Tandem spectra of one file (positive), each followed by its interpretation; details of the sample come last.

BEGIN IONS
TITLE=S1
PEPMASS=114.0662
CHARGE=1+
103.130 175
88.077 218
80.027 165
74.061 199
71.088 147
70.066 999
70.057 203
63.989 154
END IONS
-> Ion formula C4H8N3O+; adduct and structure open. This scan alone may not settle the call. Retention 238 s. CE 35.

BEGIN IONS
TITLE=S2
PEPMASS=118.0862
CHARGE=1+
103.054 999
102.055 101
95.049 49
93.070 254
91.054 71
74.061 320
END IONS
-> Ion formula C5H12NO2+; adduct and structure open. Much of the strong signal is not assigned to this ion. Retention 222 s. CE 35.

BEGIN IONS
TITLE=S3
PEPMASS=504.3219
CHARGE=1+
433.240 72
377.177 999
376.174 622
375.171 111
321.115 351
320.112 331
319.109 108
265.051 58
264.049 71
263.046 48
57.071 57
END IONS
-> Best ion formula, uncertain: C29H47NO4P+. This ion alone may not settle the call. Retention 86 s. CE 35.

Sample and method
Organism: Mus musculus
MS platform: Thermo Q Exactive Orbitrap
Health: normal pregnancy (euglycemic)
Time: embryonic day 15
Genotype: wild type dam
Treatment: 13C-glucose infusion of dam for 3 hours
Material: fetal brain
Data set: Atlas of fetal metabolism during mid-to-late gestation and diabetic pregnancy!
